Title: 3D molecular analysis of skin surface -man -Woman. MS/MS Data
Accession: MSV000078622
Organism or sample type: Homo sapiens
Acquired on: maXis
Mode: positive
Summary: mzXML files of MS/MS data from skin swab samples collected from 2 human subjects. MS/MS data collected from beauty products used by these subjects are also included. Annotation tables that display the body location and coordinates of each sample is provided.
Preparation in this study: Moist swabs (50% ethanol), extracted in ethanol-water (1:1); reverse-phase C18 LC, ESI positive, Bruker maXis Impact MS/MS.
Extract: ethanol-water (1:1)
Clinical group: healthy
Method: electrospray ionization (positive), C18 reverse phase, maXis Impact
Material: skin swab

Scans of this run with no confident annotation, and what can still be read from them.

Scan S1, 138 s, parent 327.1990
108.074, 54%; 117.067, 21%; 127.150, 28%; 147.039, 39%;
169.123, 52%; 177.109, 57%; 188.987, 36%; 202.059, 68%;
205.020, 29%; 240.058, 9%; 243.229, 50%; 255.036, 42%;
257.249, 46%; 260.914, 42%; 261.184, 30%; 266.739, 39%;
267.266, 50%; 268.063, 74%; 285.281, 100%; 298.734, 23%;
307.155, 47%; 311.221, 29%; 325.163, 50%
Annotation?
Tentative composition C14H31O8+. This scan alone may not settle the call. Much of the strong signal is not assigned to this ion.

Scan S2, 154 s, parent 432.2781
116.994, 8%; 120.079, 9%; 133.087, 22% C6H13O3+ (*CCOCCOCCO); 139.038, 8% C7H7O3+;
173.012, 9%; 177.114, 10%; 185.065, 9% C5H13O7+; 211.114, 9%;
222.139, 9%; 245.113, 9%; 260.969, 10%; 261.149, 11%;
307.152, 10%; 310.198, 10%; 326.994, 9%; 335.167, 9%;
341.261, 10%; 356.076, 8%; 372.231, 11%; 388.454, 10%;
393.981, 11%; 412.871, 11%; 415.254, 100% C18H39O10+ (NH3 lost); 415.325, 13%;
416.260, 13%; 429.270, 11%; 429.658, 9%; 432.282, 51% C18H42NO10+ (precursor)
Best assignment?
[M+NH4]+ of C18H38O10, probably Nonaethylene glycol, OCCOCCOCCOCCOCCOCCOCCOCCOCCO. This scan alone may not settle the call. Estimated probability 0.71.
Structure candidates for C18H38O10 [M+NH4]+, most likely first: Nonaethylene glycol, OCCOCCOCCOCCOCCOCCOCCOCCOCCO 71% | something else 29%

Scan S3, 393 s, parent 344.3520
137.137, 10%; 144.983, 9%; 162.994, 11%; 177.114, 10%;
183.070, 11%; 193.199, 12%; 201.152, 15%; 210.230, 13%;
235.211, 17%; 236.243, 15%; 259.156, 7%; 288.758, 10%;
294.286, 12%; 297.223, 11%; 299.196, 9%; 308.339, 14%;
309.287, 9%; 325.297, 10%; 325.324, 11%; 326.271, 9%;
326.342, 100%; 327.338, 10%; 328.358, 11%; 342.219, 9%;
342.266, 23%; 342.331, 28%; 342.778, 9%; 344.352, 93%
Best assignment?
Tentative composition C21H46NO2+.

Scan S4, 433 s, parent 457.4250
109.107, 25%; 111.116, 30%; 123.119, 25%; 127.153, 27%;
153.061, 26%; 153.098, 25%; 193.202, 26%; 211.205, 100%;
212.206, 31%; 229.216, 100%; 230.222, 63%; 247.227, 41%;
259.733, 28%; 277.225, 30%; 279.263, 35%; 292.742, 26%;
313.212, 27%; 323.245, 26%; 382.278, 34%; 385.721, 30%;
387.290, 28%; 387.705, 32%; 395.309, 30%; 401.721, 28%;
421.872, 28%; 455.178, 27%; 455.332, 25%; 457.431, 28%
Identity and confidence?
Tentative composition C28H57O4+. Much of the strong signal is not assigned to this ion.

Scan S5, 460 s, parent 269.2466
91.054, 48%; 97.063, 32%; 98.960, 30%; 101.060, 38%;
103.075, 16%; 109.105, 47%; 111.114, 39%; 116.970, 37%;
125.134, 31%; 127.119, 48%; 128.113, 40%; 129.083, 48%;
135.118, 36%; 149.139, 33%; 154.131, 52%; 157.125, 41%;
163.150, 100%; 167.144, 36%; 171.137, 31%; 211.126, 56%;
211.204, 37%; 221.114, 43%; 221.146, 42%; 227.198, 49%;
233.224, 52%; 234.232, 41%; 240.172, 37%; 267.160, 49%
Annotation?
Tentative composition C17H33O2+. This scan alone may not settle the call. Much of the strong signal is not assigned to this ion.

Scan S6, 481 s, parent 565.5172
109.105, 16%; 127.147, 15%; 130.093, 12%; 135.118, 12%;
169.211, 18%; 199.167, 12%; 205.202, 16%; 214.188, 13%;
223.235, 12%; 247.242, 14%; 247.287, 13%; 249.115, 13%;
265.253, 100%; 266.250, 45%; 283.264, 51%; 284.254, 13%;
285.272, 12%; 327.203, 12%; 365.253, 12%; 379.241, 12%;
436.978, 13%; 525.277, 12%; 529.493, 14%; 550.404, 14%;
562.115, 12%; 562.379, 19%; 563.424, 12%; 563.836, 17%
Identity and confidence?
Tentative composition C36H69O4+. Much of the strong signal is not assigned to this ion.

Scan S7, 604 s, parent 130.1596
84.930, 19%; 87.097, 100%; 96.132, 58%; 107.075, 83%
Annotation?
Tentative composition C8H20N+. Much of the strong signal is not assigned to this ion.
